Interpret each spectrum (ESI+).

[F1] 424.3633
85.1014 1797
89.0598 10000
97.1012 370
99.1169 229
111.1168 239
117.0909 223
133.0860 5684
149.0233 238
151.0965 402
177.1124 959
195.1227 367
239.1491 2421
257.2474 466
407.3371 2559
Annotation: [M+NH4]+ of C22H46O6; probably Laureth-5, CCCCCCCCCCCCOCCOCCOCCOCCOCCO or a near isomer. Likely class: Organooxygen compounds. (p = 0.82). It comes off at 11.0 min.
Ranked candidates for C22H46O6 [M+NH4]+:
Laureth-5, CCCCCCCCCCCCOCCOCCOCCOCCOCCO 82%
none of these 18%
Assigned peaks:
85.1014 C6H13+
151.0965 C6H15O4+
239.1491 C10H23O6+
407.3371 C22H47O6+ loss of NH3

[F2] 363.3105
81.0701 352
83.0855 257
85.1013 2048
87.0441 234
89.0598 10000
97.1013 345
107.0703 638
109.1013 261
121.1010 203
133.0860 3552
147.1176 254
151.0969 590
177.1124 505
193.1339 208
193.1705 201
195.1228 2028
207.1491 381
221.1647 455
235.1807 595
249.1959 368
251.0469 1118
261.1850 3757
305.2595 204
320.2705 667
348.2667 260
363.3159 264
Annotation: Tentatively 3,6,9,12-Tetraoxatetracosan-1-ol, CCCCCCCCCCCCOCCOCCOCCOCCO or a related isomer (C20H42O5, [M+H]+). Likely class: Organooxygen compounds. (p = 0.56). It comes off at 11.0 min.
Ranked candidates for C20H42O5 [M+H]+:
3,6,9,12-Tetraoxatetracosan-1-ol, CCCCCCCCCCCCOCCOCCOCCOCCO 29%
2-[2-[2-[2-(3-methylundecoxy)ethoxy]ethoxy]ethoxy]ethanol, CCCCCCCCC(C)CCOCCOCCOCCOCCO 3%
none of these 68%
Assigned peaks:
85.1013 C6H13+
107.0703 C4H11O3+
151.0969 C6H15O4+
195.1228 C8H19O5+

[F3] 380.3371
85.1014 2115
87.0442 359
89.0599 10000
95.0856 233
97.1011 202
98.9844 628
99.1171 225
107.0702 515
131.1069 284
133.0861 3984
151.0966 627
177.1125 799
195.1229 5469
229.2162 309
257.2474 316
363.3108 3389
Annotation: [M+NH4]+ of C20H42O5; probably 3,6,9,12-Tetraoxatetracosan-1-ol, CCCCCCCCCCCCOCCOCCOCCOCCO or a near isomer. Likely class: Organooxygen compounds. (p = 0.82). It comes off at 11.0 min.
Ranked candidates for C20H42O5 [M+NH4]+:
3,6,9,12-Tetraoxatetracosan-1-ol, CCCCCCCCCCCCOCCOCCOCCOCCO 82%
2-[2-[2-[2-(3-methylundecoxy)ethoxy]ethoxy]ethoxy]ethanol, CCCCCCCCC(C)CCOCCOCCOCCOCCO 6%
none of these 12%
Assigned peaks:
85.1014 C6H13+
107.0702 C4H11O3+
151.0966 C6H15O4+
195.1229 C8H19O5+
363.3108 C20H43O5+ loss of NH3

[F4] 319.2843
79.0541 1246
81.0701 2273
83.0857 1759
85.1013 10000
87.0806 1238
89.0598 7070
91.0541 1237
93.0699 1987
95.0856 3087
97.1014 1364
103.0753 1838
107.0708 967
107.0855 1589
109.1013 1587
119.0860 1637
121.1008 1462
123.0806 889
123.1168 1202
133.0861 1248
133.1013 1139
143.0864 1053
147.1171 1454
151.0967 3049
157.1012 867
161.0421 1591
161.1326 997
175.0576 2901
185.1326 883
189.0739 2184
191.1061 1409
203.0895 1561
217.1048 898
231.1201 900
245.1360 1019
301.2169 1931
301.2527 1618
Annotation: Tentatively Triethylene Glycol Monododecyl Ether, CCCCCCCCCCCCOCCOCCOCCO or a related isomer (C18H38O4, [M+H]+). (p = 0.54). It comes off at 11.0 min.
Assigned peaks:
79.0541 C6H7+
81.0701 C6H9+
83.0857 C6H11+
85.1013 C6H13+
87.0806 C5H11O+
91.0541 C7H7+
93.0699 C7H9+
95.0856 C7H11+
97.1014 C7H13+
103.0753 C5H11O2+
107.0708 C4H11O3+
107.0855 C8H11+
109.1013 C8H13+
119.0860 C9H11+
121.1008 C9H13+
123.0806 C8H11O+
123.1168 C9H15+
133.1013 C10H13+
147.1171 C11H15+
151.0967 C6H15O4+
161.1326 C12H17+

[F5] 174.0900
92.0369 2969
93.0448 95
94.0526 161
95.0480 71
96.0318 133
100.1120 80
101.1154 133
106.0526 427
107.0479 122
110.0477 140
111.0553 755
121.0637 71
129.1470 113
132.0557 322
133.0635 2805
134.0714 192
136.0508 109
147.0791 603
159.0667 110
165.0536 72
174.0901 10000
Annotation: Precursor loses HCN to 147.0791. By mass alone: 134.0714 C7H8N3+, 132.0557 C7H6N3+. It comes off at 11.1 min.

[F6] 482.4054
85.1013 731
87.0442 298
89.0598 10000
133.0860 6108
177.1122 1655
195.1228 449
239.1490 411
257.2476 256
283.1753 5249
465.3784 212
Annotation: C25H56NO7+; most likely C25H52O7 as [M+NH4]+. No structure assigned. Likely class: Organooxygen compounds. (p = 0.88). It comes off at 11.1 min.
Ranked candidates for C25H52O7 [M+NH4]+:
CCCCCCCCCCCCCOCCOCCOCCOCCOCCOCCO 27%
CCCCCCCCCCCC(C)OCCOCCOCCOCCOCCOCCO (in silico) 8%
none of these 65%
Assigned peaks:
85.1013 C6H13+
195.1228 C8H19O5+
239.1490 C10H23O6+
283.1753 C12H27O7+

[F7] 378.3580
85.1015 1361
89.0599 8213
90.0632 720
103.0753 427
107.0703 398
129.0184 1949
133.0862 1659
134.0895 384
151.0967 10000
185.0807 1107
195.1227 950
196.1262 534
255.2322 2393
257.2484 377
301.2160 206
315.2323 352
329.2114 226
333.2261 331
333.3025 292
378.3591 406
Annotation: C21H48NO4+; most likely C21H44O4 as [M+NH4]+. No structure assigned. Likely class: Organooxygen compounds. (p = 0.89). It comes off at 11.2 min.
Ranked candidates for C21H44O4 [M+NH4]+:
2-[2-(2-pentadecoxyethoxy)ethoxy]ethanol, CCCCCCCCCCCCCCCOCCOCCOCCO 51%
none of these 49%
Assigned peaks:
85.1015 C6H13+
103.0753 C5H11O2+
151.0967 C6H15O4+
378.3591 C21H48NO4+ (precursor)

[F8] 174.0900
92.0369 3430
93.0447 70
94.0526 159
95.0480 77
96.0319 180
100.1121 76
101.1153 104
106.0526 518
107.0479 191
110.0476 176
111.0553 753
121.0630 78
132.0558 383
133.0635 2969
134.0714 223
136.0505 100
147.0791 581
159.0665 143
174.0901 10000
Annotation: Precursor loses HCN to 147.0791. By mass alone: 134.0714 C7H8N3+, 132.0558 C7H6N3+. It comes off at 11.2 min.

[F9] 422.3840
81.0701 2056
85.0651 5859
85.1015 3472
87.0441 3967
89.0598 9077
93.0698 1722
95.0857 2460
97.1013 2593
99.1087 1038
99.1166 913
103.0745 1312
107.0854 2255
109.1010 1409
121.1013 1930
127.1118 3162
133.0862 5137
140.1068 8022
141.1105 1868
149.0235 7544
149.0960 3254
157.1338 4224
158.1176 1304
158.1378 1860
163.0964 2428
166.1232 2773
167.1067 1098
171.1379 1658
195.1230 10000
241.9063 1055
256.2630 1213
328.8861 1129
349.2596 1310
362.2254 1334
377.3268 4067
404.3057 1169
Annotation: Best ion formula, uncertain: C23H52NO5+. A better scan would help confirm this. (p = 0.62). It comes off at 11.2 min.
Assigned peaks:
81.0701 C6H9+
85.0651 C5H9O+
85.1015 C6H13+
87.0441 C4H7O2+
93.0698 C7H9+
95.0857 C7H11+
97.1013 C7H13+
99.1166 C7H15+
103.0745 C5H11O2+
107.0854 C8H11+
109.1010 C8H13+
121.1013 C9H13+
127.1118 C8H15O+
149.0960 C10H13O+
158.1176 C8H16NO2+
163.0964 C7H15O4+
166.1232 C10H16NO+
167.1067 C10H15O2+
171.1379 C10H19O2+
195.1230 C8H19O5+
377.3268 C21H45O5+ loss of C2H7N

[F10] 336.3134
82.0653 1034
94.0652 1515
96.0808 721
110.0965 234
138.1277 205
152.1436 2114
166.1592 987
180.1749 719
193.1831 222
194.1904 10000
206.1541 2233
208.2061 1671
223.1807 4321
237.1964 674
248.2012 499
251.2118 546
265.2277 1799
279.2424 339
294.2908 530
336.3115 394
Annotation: By mass alone: 96.0808 C6H10N+, 94.0652 C6H8N+, 82.0653 C5H8N+. It comes off at 11.3 min.

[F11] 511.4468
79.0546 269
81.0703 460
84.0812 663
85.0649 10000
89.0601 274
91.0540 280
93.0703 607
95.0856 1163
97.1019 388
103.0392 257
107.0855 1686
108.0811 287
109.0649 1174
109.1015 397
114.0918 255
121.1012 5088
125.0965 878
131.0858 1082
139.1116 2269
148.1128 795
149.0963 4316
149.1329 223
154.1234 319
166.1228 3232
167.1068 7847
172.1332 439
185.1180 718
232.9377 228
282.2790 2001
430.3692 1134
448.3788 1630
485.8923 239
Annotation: Best ion formula, uncertain: C30H59N2O4+. (p = 0.65). It comes off at 11.3 min.
Assigned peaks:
81.0703 C6H9+
84.0812 C5H10N+
85.0649 C5H9O+
93.0703 C7H9+
95.0856 C7H11+
107.0855 C8H11+
109.0649 C7H9O+
121.1012 C9H13+
125.0965 C8H13O+
131.0858 C10H11+
139.1116 C9H15O+
148.1128 C10H14N+
149.0963 C10H13O+
166.1228 C10H16NO+
167.1068 C10H15O2+
172.1332 C9H18NO2+
185.1180 C10H17O3+
282.2790 C18H36NO+
430.3692 C28H48NO2+ loss of C2H11NO2
448.3788 C28H50NO3+ loss of C2H9NO

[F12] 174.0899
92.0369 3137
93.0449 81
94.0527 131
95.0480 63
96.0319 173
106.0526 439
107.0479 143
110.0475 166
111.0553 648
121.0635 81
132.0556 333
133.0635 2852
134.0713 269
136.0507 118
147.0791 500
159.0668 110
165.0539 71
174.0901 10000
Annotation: Precursor loses HCN to 147.0791. By mass alone: 134.0713 C7H8N3+, 132.0556 C7H6N3+. It comes off at 11.3 min.

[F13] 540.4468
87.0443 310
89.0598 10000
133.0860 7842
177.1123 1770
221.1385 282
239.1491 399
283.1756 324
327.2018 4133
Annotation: Tentatively CCCCCCCCCCCCCCOCCOCCOCCOCCOCCOCCOCCO or a related isomer (C28H58O8, [M+NH4]+). Likely class: Organooxygen compounds. (p = 0.61). It comes off at 11.3 min.
Ranked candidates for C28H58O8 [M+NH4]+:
CCCCCCCCCCCCCCOCCOCCOCCOCCOCCOCCOCCO 61%
none of these 39%
Assigned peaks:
327.2018 C14H31O8+

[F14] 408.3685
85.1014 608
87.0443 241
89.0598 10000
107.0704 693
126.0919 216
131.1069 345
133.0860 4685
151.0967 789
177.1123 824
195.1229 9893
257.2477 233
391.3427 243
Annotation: Tentatively 2-[2-[2-(2-tetradecoxyethoxy)ethoxy]ethoxy]ethanol, CCCCCCCCCCCCCCOCCOCCOCCOCCO or a related isomer (C22H46O5, [M+NH4]+). Likely class: Organooxygen compounds. (p = 0.64). It comes off at 11.3 min.
Ranked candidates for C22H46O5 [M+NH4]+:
2-[2-[2-(2-tetradecoxyethoxy)ethoxy]ethoxy]ethanol, CCCCCCCCCCCCCCOCCOCCOCCOCCO 64%
none of these 36%
Assigned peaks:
85.1014 C6H13+
107.0704 C4H11O3+
151.0967 C6H15O4+
195.1229 C8H19O5+

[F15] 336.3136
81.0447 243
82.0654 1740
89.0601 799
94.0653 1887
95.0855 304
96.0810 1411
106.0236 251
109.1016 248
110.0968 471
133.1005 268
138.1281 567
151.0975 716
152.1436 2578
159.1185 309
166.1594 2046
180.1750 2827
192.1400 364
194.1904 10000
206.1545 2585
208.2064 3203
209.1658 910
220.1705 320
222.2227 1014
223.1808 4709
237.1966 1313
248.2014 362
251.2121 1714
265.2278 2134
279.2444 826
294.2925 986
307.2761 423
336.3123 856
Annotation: By mass alone: 151.0975 C7H11N4+, 96.0810 C6H10N+, 94.0653 C6H8N+, 89.0601 C4H9O2+, 82.0654 C5H8N+. It comes off at 11.4 min.

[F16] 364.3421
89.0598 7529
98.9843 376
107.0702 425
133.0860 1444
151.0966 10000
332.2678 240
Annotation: Tentatively 2-[2-(2-tetradecoxyethoxy)ethoxy]ethanol, CCCCCCCCCCCCCCOCCOCCOCCO or a related isomer (C20H42O4, [M+NH4]+). Likely class: Organooxygen compounds. (p = 0.60). It comes off at 11.4 min.
Ranked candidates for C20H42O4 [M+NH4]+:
2-[2-(2-tetradecoxyethoxy)ethoxy]ethanol, CCCCCCCCCCCCCCOCCOCCOCCO 60%
none of these 40%
Assigned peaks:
107.0702 C4H11O3+
151.0966 C6H15O4+

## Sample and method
Source given for the study: environmental samples
Mass spectrometer: Q Exactive
Study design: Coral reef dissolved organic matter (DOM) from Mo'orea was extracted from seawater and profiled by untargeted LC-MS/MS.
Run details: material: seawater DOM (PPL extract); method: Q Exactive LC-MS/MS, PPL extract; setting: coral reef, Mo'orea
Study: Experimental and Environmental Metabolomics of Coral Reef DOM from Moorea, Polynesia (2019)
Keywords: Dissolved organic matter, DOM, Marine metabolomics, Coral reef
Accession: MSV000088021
